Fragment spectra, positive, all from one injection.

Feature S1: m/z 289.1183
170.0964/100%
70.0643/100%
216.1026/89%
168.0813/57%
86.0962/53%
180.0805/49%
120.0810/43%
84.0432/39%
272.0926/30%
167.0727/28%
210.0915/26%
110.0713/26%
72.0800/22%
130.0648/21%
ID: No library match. No confident formula. Neutral losses: NH3 to 272.0926. Fragments with one fitting formula: 170.0964 C12H12N+, 130.0648 C9H8N+, 120.0810 C8H10N+, 110.0713 C5H8N3+, 86.0962 C5H12N+. Often a marker: 130.0648 (indole methylene), 120.0810 (phenylalanine immonium), 110.0713 (histidine immonium); isomers are possible. RT 452 s.

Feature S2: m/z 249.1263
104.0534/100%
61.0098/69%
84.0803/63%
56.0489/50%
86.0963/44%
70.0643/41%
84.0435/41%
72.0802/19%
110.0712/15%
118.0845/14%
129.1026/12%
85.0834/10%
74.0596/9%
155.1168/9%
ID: Tentatively met-val, CSCCC(N)C(=O)NC(C(=O)O)C(C)C or a related isomer (C10H20N2O3S, [M+H]+). Likely class: Carboxylic acids and derivatives. Confidence 0.58. RT 321 s.
Assigned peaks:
  129.1026 C6H13N2O+
  104.0534 C4H10NS+
  86.0963 C5H12N+
  84.0803 C5H10N+
  84.0435 C4H6NO+
  74.0596 C3H8NO+
  72.0802 C4H10N+
  70.0643 C4H8N+
  61.0098 C2H5S+
  56.0489 C3H6N+
Possible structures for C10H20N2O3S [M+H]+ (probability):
  met-val, CSCCC(N)C(=O)NC(C(=O)O)C(C)C: 43%
  not listed: 57%

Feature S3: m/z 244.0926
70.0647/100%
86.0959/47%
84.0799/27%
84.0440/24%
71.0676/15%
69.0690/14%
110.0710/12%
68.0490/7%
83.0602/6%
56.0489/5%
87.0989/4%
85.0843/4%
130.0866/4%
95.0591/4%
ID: Best ion formula, uncertain: C9H14N3O5+. Confidence 0.51. RT 180 s.
Assigned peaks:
  130.0866 C6H12NO2+
  110.0710 C5H8N3+
  86.0959 C5H12N+
  84.0799 C5H10N+
  84.0440 C4H6NO+
  83.0602 C4H7N2+
  70.0647 C4H8N+
  69.0690 C5H9+
  68.0490 C4H6N+
  56.0489 C3H6N+

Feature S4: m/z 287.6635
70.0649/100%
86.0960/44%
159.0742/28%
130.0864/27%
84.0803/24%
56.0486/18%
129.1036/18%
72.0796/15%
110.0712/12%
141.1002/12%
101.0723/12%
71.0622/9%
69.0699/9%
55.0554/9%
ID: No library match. No confident formula. Fragments with one fitting formula: 86.0960 C5H12N+, 84.0803 C5H10N+, 70.0649 C4H8N+, 69.0699 C5H9+. Often a marker: 86.0960 (leucine or isoleucine immonium), 84.0803 (lysine or pipecolate immonium), 70.0649 (proline immonium); isomers are possible. RT 220 s.

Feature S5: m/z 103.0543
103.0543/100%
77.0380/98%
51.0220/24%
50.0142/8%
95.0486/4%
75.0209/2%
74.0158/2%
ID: Ion formula C8H7+; adduct and structure open. A better scan would help confirm this. Confidence 0.98. RT 225 s.
Assigned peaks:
  103.0543 precursor
  77.0380 C6H5+
  51.0220 C4H3+

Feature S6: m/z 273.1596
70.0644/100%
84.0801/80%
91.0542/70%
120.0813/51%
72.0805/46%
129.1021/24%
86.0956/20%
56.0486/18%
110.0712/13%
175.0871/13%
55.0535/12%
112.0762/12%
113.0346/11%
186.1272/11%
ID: Likely formula C16H20N2O2 ([M+H]+, ion C16H21N2O2+). Confidence 0.70. RT 345 s.
Assigned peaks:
  186.1272 C13H16N+
  175.0871 C10H11N2O+
  129.1021 C6H13N2O+
  120.0813 C8H10N+
  113.0346 C4H5N2O2+
  112.0762 C6H10NO+
  91.0542 C7H7+
  86.0956 C5H12N+
  84.0801 C5H10N+
  72.0805 C4H10N+
  70.0644 C4H8N+
  56.0486 C3H6N+
  55.0535 C4H7+

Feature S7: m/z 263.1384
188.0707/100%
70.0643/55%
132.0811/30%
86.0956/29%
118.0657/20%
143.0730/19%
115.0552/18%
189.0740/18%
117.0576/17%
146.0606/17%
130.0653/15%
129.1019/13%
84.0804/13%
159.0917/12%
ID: Likely formula C14H18N2O3 ([M+H]+, ion C14H19N2O3+). Confidence 0.80. RT 405 s.
Assigned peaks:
  188.0707 C11H10NO2+
  159.0917 C10H11N2+
  146.0606 C9H8NO+
  143.0730 C10H9N+•
  132.0811 C9H10N+
  130.0653 C9H8N+
  129.1019 C6H13N2O+
  118.0657 C8H8N+
  117.0576 C8H7N+•
  115.0552 C9H7+
  86.0956 C5H12N+
  84.0804 C5H10N+
  70.0643 C4H8N+

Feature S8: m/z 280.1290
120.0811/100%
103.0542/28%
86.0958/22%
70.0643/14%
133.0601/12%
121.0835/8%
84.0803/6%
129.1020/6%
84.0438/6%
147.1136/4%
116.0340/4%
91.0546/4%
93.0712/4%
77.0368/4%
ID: Tentatively Phe-Asn, NC(=O)CC(NC(=O)C(N)Cc1ccccc1)C(=O)O or a related isomer (C13H17N3O4, [M+H]+). Likely class: Carboxylic acids and derivatives. Confidence 0.55. RT 170 s.
Assigned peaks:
  133.0601 C4H9N2O3+
  129.1020 C6H13N2O+
  120.0811 C8H10N+
  116.0340 C4H6NO3+
  103.0542 C8H7+
  91.0546 C7H7+
  86.0958 C5H12N+
  84.0803 C5H10N+
  84.0438 C4H6NO+
  70.0643 C4H8N+
Possible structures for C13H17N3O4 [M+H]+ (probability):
  Phe-Asn, NC(=O)CC(NC(=O)C(N)Cc1ccccc1)C(=O)O: 55%
  not listed: 45%

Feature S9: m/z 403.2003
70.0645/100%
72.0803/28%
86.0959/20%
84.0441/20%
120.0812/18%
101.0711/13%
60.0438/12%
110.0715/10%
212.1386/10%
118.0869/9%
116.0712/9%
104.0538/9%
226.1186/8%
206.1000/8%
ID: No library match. Candidate ion formulas, none certain: C17H31N4O5S+ 0.12. Fragments with one fitting formula: 120.0812 C8H10N+, 118.0869 C5H12NO2+, 116.0712 C5H10NO2+, 101.0711 C4H9N2O+, 86.0959 C5H12N+, 84.0441 C4H6NO+, 72.0803 C4H10N+, 70.0645 C4H8N+, 60.0438 C2H6NO+. Often a marker: 120.0812 (phenylalanine immonium), 86.0959 (leucine or isoleucine immonium), 84.0441 (glutamate or glutamine fragment); isomers are possible. RT 494 s.

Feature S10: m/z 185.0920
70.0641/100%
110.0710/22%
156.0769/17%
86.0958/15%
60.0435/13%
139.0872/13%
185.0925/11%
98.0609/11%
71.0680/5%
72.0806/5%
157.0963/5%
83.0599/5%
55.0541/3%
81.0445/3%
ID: Ion formula C8H13N2O3+; adduct and structure open. A better scan would help confirm this. RT 154 s.

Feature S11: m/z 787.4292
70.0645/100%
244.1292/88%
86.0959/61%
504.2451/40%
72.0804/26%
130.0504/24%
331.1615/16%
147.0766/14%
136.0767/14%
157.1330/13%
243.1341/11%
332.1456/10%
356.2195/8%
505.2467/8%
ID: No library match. No confident formula. Fragments with one fitting formula: 147.0766 C5H11N2O3+, 130.0504 C5H8NO3+, 86.0959 C5H12N+, 72.0804 C4H10N+, 70.0645 C4H8N+. Often a marker: 86.0959 (leucine or isoleucine immonium), 70.0645 (proline immonium); isomers are possible. RT 497 s.

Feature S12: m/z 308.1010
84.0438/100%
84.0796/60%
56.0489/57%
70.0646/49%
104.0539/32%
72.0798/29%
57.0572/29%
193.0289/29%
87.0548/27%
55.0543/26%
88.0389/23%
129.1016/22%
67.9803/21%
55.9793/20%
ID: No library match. No confident formula. Fragments with one fitting formula: 88.0389 C3H6NO2+, 87.0548 C3H7N2O+, 84.0438 C4H6NO+, 70.0646 C4H8N+, 56.0489 C3H6N+, 55.0543 C4H7+. Often a marker: 84.0438 (glutamate or glutamine fragment), 70.0646 (proline immonium); isomers are possible. RT 178 s.

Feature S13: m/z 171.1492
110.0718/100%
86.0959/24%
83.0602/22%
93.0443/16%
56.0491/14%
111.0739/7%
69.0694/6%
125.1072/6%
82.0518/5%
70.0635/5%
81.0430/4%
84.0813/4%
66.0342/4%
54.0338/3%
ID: Best ion formula, uncertain: C9H19N2O+. Confidence 0.63. RT 191 s.
Assigned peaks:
  125.1072 C7H13N2+
  86.0959 C5H12N+
  83.0602 C4H7N2+
  69.0694 C5H9+
  56.0491 C3H6N+

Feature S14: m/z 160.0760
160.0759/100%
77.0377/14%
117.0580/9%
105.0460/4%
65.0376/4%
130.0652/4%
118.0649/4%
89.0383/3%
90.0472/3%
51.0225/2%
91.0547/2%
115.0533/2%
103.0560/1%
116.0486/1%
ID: Likely formula C10H9NO ([M+H]+, ion C10H10NO+). A better scan would help confirm this. Confidence 0.91. RT 431 s.
Assigned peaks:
  160.0759 precursor
  130.0652 C9H8N+
  118.0649 C8H8N+
  117.0580 C8H7N+•
  116.0486 C8H6N+
  115.0533 C9H7+
  91.0547 C7H7+
  90.0472 C7H6+•
  89.0383 C7H5+
  77.0377 C6H5+
  51.0225 C4H3+

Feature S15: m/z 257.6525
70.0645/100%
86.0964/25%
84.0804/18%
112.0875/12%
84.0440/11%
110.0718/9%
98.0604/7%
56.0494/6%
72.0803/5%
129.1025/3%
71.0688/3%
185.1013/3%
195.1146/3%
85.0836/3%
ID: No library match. No confident formula. Fragments with one fitting formula: 56.0494 C3H6N+. RT 325 s.

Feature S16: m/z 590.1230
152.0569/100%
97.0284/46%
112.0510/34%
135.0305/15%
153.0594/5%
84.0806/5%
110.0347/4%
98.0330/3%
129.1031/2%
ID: Best ion formula, uncertain: C19H25N7O13P+. Likely class: Purine nucleotides. Confidence 0.77. RT 328 s.
Assigned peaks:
  152.0569 C5H6N5O+
  135.0305 C5H3N4O+
  112.0510 C4H6N3O+
  110.0347 C4H4N3O+
  97.0284 C5H5O2+
  84.0806 C5H10N+

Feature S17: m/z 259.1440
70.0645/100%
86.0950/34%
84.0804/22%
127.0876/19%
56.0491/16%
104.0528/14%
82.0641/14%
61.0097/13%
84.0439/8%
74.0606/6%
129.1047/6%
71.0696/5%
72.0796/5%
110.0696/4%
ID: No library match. No confident formula. Fragments with one fitting formula: 84.0804 C5H10N+, 84.0439 C4H6NO+, 74.0606 C3H8NO+, 70.0645 C4H8N+, 56.0491 C3H6N+. Often a marker: 84.0804 (lysine or pipecolate immonium), 70.0645 (proline immonium); isomers are possible. RT 217 s.

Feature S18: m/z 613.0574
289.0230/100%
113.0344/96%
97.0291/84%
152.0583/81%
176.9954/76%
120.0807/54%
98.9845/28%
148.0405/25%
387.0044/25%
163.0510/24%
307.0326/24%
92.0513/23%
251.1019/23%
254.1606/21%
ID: Best ion formula, uncertain: C18H23N4O16P2+. Likely class: Pyrimidine nucleotides. Confidence 0.83. RT 193 s.
Assigned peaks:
  251.1019 C12H15N2O4+
  163.0510 C8H7N2O2+
  120.0807 C8H10N+
  113.0344 C4H5N2O2+
  98.9845 H4O4P+
  97.0291 C5H5O2+

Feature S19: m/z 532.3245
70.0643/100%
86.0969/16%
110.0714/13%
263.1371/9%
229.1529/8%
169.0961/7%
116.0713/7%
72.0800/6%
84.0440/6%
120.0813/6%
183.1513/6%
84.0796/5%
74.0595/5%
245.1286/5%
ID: Best ion formula, uncertain: C26H42N7O5+. The call may need more than this one scan. Confidence 0.66. RT 497 s.
Assigned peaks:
  245.1286 C14H17N2O2+
  120.0813 C8H10N+
  116.0713 C5H10NO2+
  110.0714 C5H8N3+
  86.0969 C5H12N+
  84.0440 C4H6NO+
  74.0595 C3H8NO+
  72.0800 C4H10N+
  70.0643 C4H8N+

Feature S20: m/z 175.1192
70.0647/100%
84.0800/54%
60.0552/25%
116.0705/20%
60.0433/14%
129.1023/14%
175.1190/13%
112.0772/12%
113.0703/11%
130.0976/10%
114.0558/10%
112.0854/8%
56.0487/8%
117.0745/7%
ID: Likely Arginine, NC(N)=NCCCC(N)C(=O)O (C6H14N4O2, [M+H]+). Confidence 0.78. RT 94 s.
Assigned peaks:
  175.1190 precursor
  130.0976 C5H12N3O+
  116.0705 C5H10NO2+
  114.0558 C5H8NO2+
  113.0703 C5H9N2O+
  84.0800 C5H10N+
  70.0647 C4H8N+
  56.0487 C3H6N+
Possible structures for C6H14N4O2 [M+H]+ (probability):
  Arginine, NC(N)=NCCCC(N)C(=O)O: 78%
  not listed: 22%

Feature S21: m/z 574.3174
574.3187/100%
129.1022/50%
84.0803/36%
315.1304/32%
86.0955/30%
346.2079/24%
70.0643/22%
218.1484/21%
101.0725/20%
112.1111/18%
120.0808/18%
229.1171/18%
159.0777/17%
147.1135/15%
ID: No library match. No confident formula. Fragments with one fitting formula: 120.0808 C8H10N+, 84.0803 C5H10N+. Often a marker: 120.0808 (phenylalanine immonium), 84.0803 (lysine or pipecolate immonium); isomers are possible. RT 221 s.

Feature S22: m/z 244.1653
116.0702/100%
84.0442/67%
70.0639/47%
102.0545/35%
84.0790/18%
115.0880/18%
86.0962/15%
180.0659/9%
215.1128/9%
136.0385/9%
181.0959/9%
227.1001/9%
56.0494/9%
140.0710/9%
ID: Best ion formula, uncertain: C11H22N3O3+. May be an in-source fragment. Confidence 0.68. RT 116 s.
Assigned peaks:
  140.0710 C7H10NO2+
  116.0702 C5H10NO2+
  102.0545 C4H8NO2+
  86.0962 C5H12N+
  84.0442 C4H6NO+
  56.0494 C3H6N+

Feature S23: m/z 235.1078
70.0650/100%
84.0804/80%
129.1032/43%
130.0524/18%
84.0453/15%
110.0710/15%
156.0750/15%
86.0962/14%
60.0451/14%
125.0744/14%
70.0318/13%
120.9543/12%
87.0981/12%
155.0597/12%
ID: Likely formula C12H14N2O3 ([M+H]+, ion C12H15N2O3+). Confidence 0.74. RT 194 s.
Assigned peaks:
  155.0597 C10H7N2+
  130.0524 C8H6N2+•
  84.0804 C5H10N+
  84.0453 C4H6NO+
  70.0650 C4H8N+
  60.0451 C2H6NO+

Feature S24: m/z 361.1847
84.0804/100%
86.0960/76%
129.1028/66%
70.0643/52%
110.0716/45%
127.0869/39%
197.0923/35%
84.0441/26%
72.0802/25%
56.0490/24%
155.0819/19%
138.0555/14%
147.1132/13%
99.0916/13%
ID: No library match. No confident formula. Fragments with one fitting formula: 155.0819 C7H11N2O2+, 147.1132 C6H15N2O2+, 138.0555 C7H8NO2+, 129.1028 C6H13N2O+, 127.0869 C6H11N2O+, 99.0916 C5H11N2+, 86.0960 C5H12N+, 84.0804 C5H10N+, 84.0441 C4H6NO+, 72.0802 C4H10N+, 56.0490 C3H6N+. Often a marker: 86.0960 (leucine or isoleucine immonium), 84.0804 (lysine or pipecolate immonium), 84.0441 (glutamate or glutamine fragment); isomers are possible. RT 331 s.

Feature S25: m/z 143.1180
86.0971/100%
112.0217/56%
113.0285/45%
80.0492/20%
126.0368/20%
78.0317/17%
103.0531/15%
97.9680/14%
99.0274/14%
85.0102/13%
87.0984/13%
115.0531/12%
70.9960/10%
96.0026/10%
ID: Best ion formula, uncertain: C7H15N2O+. Much of the strong signal is not assigned to this ion. RT 216 s.

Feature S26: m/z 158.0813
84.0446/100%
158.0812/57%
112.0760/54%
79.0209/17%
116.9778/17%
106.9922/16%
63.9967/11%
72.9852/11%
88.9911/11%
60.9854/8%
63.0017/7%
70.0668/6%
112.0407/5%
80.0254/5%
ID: Likely formula C7H11NO3 ([M+H]+, ion C7H12NO3+). Confidence 0.71. RT 296 s.
Assigned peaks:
  158.0812 precursor
  112.0760 C6H10NO+
  84.0446 C4H6NO+
Possible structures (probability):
  1-ethyl-5-oxopyrrolidine-2-carboxylic acid, CCN1C(=O)CCC1C(=O)O as [M+H]+: 8%
  2-(ethylamino)pentanedioic acid, CCNC(CCC(=O)O)C(=O)O as [M+H-H2O]+: 3%
  not listed: 89%

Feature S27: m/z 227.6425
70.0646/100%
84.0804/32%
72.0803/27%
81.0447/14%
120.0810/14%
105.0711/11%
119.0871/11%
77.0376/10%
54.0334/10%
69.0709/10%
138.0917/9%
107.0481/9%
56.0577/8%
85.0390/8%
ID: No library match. No confident formula. RT 224 s.

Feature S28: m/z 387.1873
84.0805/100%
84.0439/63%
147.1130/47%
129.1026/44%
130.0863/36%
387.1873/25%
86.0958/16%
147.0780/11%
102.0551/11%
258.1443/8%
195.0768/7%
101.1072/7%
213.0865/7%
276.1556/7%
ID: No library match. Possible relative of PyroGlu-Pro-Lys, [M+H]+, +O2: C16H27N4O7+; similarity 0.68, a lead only. Candidate ion formulas, none certain: C16H27N4O7+ 0.41. Fragments with one fitting formula: 147.1130 C6H15N2O2+, 130.0863 C6H12NO2+, 129.1026 C6H13N2O+, 102.0551 C4H8NO2+, 101.1072 C5H13N2+, 86.0958 C5H12N+, 84.0805 C5H10N+, 84.0439 C4H6NO+. Often a marker: 86.0958 (leucine or isoleucine immonium), 84.0805 (lysine or pipecolate immonium), 84.0439 (glutamate or glutamine fragment); isomers are possible. RT 101 s.

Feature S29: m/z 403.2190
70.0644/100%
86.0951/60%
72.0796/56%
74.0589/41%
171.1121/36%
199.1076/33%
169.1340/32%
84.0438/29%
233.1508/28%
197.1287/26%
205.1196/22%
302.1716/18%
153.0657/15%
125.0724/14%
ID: Likely formula C17H30N4O7 ([M+H]+, ion C17H31N4O7+). A better scan would help confirm this. Confidence 0.91. RT 287 s.
Assigned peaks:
  302.1716 C13H24N3O5+
  233.1508 C10H21N2O4+
  199.1076 C9H15N2O3+
  197.1287 C10H17N2O2+
  171.1121 C8H15N2O2+
  169.1340 C9H17N2O+
  153.0657 C7H9N2O2+
  84.0438 C4H6NO+
  70.0644 C4H8N+
Possible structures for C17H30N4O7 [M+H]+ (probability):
  CC(C)C(NC(=O)C1CCCN1C(=O)C(N)C(C)O)C(=O)NC(CO)C(=O)O (in silico): 17%
  not listed: 83%

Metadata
Sample origin: Pseudomonas aeruginosa
MS platform: timsTOF Pro
Time: grown to OD600 about 2
Medium: LB medium
Material: bacterial cell pellet
Extract: methanol
Strain: isolate CH2860
Method: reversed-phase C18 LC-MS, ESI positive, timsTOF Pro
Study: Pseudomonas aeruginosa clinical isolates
